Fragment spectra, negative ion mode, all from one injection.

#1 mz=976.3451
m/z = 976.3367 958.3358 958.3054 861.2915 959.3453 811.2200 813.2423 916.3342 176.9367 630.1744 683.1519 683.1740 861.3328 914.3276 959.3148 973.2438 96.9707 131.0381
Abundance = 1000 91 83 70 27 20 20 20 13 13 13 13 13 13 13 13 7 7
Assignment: Mass differences fit NH3 to 959.3148, H2O to 958.3358. Formula: undetermined. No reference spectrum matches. Eluted at 8.3 min.

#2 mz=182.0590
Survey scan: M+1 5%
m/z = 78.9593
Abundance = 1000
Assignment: C5H13NO4P-; most likely C5H14NO4P as [M-H]-. No structure assigned. Eluted at 8.3 min.
Peak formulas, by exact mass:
78.9593 = O3P-
Candidates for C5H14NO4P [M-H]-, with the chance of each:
2-(propylamino)ethyl dihydrogen phosphate, CCCNCCOP(=O)(O)O (in silico) (0.07)
Phosphocholine, C[N+](C)(C)CCOP(=O)([O-])O (0.06)
something else (0.87)

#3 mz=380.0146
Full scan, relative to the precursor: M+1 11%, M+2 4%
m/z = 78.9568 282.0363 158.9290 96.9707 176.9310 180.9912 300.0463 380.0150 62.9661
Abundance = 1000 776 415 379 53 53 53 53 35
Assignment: Ion formula C8H16NO12P2-; adduct and structure open. Some main peaks are unassigned, so the spectrum may be mixed. Eluted at 8.3 min.

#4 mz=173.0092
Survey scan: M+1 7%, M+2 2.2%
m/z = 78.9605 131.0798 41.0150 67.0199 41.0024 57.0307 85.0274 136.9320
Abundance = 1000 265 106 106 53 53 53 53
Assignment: Ion formula C6H5O6-; adduct and structure open. This ion alone may not settle the call. Some main peaks are unassigned, so the spectrum may be mixed. Eluted at 8.3 min.

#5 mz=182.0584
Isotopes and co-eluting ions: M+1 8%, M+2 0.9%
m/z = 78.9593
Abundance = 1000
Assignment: C5H13NO4P-; most likely C5H14NO4P as [M-H]-. No structure assigned. Likely class: Organic phosphoric acids and derivatives. This scan alone may not settle the call. Eluted at 8.3 min.
Peak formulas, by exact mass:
78.9593 = O3P-
Candidates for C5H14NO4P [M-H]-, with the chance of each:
2-(propylamino)ethyl dihydrogen phosphate, CCCNCCOP(=O)(O)O (in silico) (0.06)
Phosphocholine, C[N+](C)(C)CCOP(=O)([O-])O (0.06)
something else (0.88)

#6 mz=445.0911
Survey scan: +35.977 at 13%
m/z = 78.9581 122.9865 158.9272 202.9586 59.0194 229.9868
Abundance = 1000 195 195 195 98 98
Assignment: Reads as inorganic or metal-containing ion. Eluted at 8.3 min.

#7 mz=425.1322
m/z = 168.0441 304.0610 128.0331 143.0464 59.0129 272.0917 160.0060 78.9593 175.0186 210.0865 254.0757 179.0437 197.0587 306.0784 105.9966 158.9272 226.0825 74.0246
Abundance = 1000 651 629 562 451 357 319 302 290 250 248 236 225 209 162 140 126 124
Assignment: By mass alone: 74.0246 C2H4NO2-, 59.0129 C2H3O2-. Formula: undetermined. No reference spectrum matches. Eluted at 8.3 min.

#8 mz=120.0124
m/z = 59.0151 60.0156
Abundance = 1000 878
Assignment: C3H6NO2S-; most likely C3H7NO2S as [M-H]-. No structure assigned. Eluted at 8.4 min.
Peak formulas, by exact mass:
59.0151 = C2H3O2- loss of CH3NS
Candidates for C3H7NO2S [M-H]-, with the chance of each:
Cysteine, NC(CS)C(=O)O (0.34)
3-(sulfanylamino)propanoic acid, O=C(O)CCNS (0.30)
something else (0.36)

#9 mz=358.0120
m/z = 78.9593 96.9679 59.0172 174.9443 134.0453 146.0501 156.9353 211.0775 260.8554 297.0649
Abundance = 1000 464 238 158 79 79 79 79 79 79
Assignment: Reads as inorganic or metal-containing ion. Eluted at 8.3 min.

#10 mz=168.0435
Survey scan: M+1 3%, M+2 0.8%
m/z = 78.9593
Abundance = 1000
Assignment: C4H11NO4P-; most likely C4H12NO4P as [M-H]-. No structure assigned. Likely class: Organic phosphoric acids and derivatives. This scan alone may not settle the call. Eluted at 8.3 min.
Peak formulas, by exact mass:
78.9593 = O3P- loss of C4H11NO
Candidates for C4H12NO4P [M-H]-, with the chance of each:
Demanyl phosphate, CN(C)CCOP(=O)(O)O (0.31)
2-(ethylamino)ethyl dihydrogen phosphate, CCNCCOP(=O)(O)O (0.05)
something else (0.64)

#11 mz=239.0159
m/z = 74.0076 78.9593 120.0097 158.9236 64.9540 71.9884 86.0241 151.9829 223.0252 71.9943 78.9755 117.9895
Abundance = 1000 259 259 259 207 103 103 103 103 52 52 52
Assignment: [M-H]- of C6H12N2O4S2, probably Cystine, NC(CSSCC(N)C(=O)O)C(=O)O. Eluted at 8.3 min.
Peak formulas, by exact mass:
74.0076 = C2H4NS-
86.0241 = C3H4NO2-
Candidates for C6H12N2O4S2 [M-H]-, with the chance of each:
Cystine, NC(CSSCC(N)C(=O)O)C(=O)O (0.80)
NC(CSSCC(N)C(=O)O)OC=O (0.03)
something else (0.17)

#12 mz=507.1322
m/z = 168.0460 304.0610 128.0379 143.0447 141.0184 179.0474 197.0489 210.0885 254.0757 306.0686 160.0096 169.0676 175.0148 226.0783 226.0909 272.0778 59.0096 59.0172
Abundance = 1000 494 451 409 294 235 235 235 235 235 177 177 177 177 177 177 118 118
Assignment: By mass alone: 143.0447 C5H7N2O3-. Formula: undetermined. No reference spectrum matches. The spectrum may be mixed. Eluted at 8.3 min.

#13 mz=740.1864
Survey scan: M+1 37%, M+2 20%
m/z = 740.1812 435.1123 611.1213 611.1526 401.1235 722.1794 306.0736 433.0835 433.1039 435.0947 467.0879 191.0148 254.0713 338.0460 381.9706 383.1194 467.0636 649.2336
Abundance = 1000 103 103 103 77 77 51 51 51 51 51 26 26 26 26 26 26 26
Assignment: Formula candidates: C28H38NO22-, score 0.44; C32H40NO15P2-, score 0.14. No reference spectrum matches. Eluted at 8.3 min.

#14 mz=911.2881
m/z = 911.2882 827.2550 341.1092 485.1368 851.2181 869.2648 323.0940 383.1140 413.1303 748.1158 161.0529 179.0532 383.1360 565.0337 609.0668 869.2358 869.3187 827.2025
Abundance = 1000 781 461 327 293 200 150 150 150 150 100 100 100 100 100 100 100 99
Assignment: Best ion formula, uncertain: C34H55O28-. Eluted at 8.4 min.
Peak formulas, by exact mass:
323.0940 = C19H15O5-
341.1092 = C12H21O11-
383.1140 = C21H19O7-
383.1360 = C18H23O9-
565.0337 = C12H21O25-
609.0668 = C14H25O26-
827.2025 = C32H43O25- loss of C2H12O3
869.2358 = C31H49O28- loss of C3H6
911.2882 = precursor

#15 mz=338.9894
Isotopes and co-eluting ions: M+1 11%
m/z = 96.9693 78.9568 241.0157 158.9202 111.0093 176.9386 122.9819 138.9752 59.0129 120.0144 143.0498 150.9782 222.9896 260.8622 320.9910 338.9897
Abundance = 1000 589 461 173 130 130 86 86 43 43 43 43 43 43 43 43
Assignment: Best ion formula, uncertain: C6H13O12P2-. This spectrum alone may not be enough to confirm it. Some main peaks are unassigned, so the spectrum may be mixed. Eluted at 8.3 min.

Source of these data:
Organism: Homo sapiens
Acquired on: ABI Sciex 6600 TripleTOF
Study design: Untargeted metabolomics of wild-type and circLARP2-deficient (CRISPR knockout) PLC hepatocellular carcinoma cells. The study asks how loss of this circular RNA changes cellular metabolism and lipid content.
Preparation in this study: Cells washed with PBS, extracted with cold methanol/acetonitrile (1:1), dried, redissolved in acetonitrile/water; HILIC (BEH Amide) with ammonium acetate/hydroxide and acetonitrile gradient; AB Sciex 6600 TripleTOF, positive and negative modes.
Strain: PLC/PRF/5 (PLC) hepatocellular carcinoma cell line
Genotype: wild type
Material: Cultured cells
Run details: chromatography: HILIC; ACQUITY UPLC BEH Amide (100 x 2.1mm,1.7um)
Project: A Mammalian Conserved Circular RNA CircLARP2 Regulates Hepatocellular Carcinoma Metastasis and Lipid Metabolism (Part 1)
